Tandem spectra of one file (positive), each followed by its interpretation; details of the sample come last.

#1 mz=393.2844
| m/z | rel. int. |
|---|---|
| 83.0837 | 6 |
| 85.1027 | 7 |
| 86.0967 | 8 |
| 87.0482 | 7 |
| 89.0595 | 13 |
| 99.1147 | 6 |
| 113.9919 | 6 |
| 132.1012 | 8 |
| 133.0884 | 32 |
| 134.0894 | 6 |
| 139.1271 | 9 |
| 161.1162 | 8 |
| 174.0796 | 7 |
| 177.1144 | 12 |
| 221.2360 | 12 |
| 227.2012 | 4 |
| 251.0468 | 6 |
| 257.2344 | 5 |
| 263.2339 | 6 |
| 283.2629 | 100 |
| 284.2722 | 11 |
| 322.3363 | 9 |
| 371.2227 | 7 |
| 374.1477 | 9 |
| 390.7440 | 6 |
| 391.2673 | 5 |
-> Low-mass fragments fit 89.0595 C4H9O2+, 86.0967 C5H12N+. No confident formula. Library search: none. Elutes at 446 s.

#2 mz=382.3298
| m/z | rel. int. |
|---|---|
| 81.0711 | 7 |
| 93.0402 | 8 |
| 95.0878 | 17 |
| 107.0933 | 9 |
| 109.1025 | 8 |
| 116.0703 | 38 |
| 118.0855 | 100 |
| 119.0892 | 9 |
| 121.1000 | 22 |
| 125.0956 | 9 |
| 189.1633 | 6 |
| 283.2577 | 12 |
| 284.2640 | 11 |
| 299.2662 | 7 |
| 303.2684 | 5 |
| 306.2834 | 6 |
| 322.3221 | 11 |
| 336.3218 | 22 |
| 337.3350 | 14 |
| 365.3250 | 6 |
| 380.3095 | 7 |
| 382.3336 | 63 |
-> A weak lead: FA 18:1 amide of valine, C23H43NO3, [M+H]+. Elutes at 447 s.
Annotated peaks: 81.0711 C6H9+; 116.0703 C5H10NO2+; 118.0855 C5H12NO2+; 125.0956 C8H13O+; 189.1633 C14H21+; 303.2684 C21H35O+ (loss of C2H9NO2); 382.3336 precursor

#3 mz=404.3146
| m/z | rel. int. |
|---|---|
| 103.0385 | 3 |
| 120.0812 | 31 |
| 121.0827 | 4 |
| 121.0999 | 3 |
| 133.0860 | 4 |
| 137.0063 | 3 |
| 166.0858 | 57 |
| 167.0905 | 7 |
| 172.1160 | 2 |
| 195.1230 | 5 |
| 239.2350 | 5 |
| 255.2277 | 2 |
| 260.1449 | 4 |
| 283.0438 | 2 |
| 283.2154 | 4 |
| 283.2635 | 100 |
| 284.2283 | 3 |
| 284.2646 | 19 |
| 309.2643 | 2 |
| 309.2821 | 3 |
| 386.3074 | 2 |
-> Tentatively Phe-C16:0, CCCCCCCCCCCCCCCC(=O)NC(Cc1ccccc1)C(=O)O or a related isomer (C25H41NO3, [M+H]+). Class: Carboxylic acids and derivatives. Elutes at 451 s.
Candidates for C25H41NO3 [M+H]+, with the chance of each: Phe-C16:0, CCCCCCCCCCCCCCCC(=O)NC(Cc1ccccc1)C(=O)O (0.62); none of these (0.38)
Annotated peaks: 120.0812 C8H10N+; 166.0858 C9H12NO2+; 283.2635 C18H35O2+

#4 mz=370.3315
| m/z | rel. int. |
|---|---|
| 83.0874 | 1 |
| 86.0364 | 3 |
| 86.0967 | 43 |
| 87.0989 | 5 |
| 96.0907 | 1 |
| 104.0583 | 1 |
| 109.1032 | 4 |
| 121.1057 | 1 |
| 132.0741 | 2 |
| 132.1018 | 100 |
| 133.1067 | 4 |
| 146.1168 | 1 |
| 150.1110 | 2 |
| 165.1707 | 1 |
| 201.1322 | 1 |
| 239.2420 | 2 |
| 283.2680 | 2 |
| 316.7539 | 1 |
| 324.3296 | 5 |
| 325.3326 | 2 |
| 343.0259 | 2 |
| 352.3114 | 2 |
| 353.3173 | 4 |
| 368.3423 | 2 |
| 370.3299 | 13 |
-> Composition C22H44NO3+; not identified further. This scan alone may not settle the call. Elutes at 452 s.
Annotated peaks: 86.0967 C5H12N+; 132.1018 C6H14NO2+; 370.3299 precursor

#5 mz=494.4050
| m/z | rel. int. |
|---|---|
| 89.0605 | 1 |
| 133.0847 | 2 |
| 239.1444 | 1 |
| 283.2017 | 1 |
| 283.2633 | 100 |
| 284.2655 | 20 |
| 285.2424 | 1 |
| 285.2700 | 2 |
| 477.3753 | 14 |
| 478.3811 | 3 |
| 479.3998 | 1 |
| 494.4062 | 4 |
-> Composition C26H56NO7+; not identified further. Some main peaks are unassigned, so the spectrum may be mixed. Elutes at 454 s.

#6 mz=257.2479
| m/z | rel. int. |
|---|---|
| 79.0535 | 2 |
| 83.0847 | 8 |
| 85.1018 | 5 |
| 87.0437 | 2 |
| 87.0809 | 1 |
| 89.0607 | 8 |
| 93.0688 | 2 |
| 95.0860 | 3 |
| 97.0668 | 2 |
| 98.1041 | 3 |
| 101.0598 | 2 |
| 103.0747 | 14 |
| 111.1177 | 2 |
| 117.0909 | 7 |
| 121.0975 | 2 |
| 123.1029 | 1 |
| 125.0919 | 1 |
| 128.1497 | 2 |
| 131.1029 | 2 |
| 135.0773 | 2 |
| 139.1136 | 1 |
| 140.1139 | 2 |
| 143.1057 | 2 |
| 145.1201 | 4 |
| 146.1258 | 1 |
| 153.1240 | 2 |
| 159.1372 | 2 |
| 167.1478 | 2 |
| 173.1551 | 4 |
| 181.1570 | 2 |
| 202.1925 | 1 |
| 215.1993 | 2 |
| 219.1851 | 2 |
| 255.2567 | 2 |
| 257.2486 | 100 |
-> Likely formula C16H32O2 ([M+H]+, ion C16H33O2+). Elutes at 456 s.
Candidates for C16H32O2 [M+H]+, with the chance of each: Methyl pentadecanoate, CCCCCCCCCCCCCCC(=O)OC (0.47); Ethyl myristate, CCCCCCCCCCCCCC(=O)OCC (0.03); none of these (0.50)
Annotated peaks: 79.0535 C6H7+; 83.0847 C6H11+; 85.1018 C6H13+; 87.0437 C4H7O2+; 87.0809 C5H11O+; 95.0860 C7H11+; 101.0598 C5H9O2+; 103.0747 C5H11O2+; 111.1177 C8H15+; 117.0909 C6H13O2+; 159.1372 C9H19O2+ (loss of C7H14); 257.2486 precursor

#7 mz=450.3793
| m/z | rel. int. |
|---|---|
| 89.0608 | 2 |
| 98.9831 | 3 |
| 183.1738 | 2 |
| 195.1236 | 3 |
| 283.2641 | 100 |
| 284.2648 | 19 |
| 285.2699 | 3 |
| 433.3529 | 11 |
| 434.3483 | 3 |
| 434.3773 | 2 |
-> Composition C24H52NO6+; not identified further. Some main peaks are unassigned, so the spectrum may be mixed. Elutes at 456 s.

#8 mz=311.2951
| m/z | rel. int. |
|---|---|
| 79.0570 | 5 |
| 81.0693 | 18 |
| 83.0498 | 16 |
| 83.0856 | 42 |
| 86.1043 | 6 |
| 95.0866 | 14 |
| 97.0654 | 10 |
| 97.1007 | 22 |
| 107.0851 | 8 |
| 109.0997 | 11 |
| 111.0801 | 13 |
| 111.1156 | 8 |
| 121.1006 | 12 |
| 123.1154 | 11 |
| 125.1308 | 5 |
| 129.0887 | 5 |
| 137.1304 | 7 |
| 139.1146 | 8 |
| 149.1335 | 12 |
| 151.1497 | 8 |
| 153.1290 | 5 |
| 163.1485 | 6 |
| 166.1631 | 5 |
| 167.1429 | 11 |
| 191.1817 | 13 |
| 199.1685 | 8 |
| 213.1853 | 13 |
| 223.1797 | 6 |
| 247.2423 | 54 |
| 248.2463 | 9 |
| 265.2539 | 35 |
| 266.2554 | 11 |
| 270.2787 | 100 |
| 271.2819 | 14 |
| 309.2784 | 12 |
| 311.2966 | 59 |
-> Composition C20H39O2+; not identified further. Elutes at 457 s.
Annotated peaks: 81.0693 C6H9+; 83.0498 C5H7O+; 83.0856 C6H11+; 95.0866 C7H11+; 97.0654 C6H9O+; 97.1007 C7H13+; 107.0851 C8H11+; 111.0801 C7H11O+; 121.1006 C9H13+; 149.1335 C11H17+; 163.1485 C12H19+; 167.1429 C11H19O+; 199.1685 C12H23O2+; 213.1853 C13H25O2+ (loss of C7H14); 247.2423 C18H31+ (loss of C2H8O2); 265.2539 C18H33O+ (loss of C2H6O); 311.2966 precursor

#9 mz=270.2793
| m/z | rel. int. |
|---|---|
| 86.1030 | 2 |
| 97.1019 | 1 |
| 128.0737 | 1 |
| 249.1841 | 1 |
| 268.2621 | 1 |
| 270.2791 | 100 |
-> Tentative composition C17H36NO+. Elutes at 458 s.

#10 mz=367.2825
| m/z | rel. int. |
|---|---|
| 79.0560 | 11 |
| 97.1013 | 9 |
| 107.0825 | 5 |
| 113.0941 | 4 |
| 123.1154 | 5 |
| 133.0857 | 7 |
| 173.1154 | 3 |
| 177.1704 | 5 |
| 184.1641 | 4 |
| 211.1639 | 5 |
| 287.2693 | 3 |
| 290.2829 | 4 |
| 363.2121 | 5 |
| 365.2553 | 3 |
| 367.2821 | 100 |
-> Tentative composition C20H40NaO4+. This scan alone may not settle the call. Elutes at 459 s.

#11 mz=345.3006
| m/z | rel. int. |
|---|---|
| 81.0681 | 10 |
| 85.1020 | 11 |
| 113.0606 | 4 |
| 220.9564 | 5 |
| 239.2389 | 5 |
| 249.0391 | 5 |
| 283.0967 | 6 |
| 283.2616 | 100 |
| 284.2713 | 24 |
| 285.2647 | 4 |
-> Composition C20H41O4+; not identified further. This scan alone may not settle the call. Elutes at 459 s.

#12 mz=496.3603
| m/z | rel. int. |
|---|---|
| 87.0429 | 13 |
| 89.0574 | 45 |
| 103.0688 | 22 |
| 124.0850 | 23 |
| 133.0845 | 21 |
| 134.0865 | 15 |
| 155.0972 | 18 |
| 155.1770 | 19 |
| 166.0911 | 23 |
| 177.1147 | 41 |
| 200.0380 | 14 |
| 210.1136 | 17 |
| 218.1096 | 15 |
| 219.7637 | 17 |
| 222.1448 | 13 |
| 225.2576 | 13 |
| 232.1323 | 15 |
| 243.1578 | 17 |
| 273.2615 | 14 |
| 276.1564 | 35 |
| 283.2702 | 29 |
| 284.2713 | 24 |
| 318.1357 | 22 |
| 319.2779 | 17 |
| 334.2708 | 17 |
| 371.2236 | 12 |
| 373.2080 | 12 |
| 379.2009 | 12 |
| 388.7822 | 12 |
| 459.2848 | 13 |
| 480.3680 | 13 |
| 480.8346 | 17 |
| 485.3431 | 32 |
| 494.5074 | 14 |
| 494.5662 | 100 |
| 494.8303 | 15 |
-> Tentative composition C28H50NO6+. This scan alone may not settle the call. Elutes at 459 s.

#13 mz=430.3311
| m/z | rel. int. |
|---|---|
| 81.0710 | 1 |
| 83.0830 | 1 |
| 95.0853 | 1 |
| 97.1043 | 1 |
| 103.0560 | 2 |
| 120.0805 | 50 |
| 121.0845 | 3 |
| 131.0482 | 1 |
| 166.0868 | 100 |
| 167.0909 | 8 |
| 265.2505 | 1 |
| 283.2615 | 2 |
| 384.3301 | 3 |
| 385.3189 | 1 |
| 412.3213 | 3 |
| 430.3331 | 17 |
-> A weak lead: FA 18:1 amide of phenylalanine, C27H43NO3, [M+H]+. Elutes at 460 s.
Annotated peaks: 120.0805 C8H10N+; 166.0868 C9H12NO2+; 430.3331 precursor

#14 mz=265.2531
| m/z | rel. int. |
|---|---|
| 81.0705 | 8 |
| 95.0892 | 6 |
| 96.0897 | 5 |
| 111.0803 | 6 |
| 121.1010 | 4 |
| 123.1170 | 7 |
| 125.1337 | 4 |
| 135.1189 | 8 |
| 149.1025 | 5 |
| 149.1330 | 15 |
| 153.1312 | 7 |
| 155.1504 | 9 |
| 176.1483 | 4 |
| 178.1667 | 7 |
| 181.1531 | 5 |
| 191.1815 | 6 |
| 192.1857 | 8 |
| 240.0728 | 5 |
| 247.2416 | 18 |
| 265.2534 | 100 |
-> Composition C18H33O+; not identified further. Elutes at 462 s.

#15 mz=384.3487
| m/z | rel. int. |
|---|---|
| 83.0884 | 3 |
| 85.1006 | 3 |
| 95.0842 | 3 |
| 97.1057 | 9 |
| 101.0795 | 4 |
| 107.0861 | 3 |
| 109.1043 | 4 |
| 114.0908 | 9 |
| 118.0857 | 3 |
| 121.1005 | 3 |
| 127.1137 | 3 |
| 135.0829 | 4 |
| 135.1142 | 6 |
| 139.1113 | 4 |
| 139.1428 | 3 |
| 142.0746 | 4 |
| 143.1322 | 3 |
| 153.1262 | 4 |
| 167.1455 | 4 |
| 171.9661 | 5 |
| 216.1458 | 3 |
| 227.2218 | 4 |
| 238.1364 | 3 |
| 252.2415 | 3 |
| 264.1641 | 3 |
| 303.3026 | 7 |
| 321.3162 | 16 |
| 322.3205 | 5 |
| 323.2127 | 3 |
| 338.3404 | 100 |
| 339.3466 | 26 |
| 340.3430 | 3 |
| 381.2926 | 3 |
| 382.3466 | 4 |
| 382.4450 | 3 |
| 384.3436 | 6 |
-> Tentative composition C23H46NO3+. Elutes at 462 s.
Annotated peaks: 114.0908 C6H12NO+; 321.3162 C22H41O+ (loss of CH5NO2); 338.3404 C22H44NO+ (loss of CH2O2); 384.3436 precursor

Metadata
Species: Homo sapiens
Acquired on: maXis
Study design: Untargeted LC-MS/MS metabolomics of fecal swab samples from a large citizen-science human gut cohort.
Material: feces
Clinical group: unhealthy (not otherwise specified)
Extract: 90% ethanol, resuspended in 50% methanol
Title: AmericanGut3K dataset
Tags: Fecal
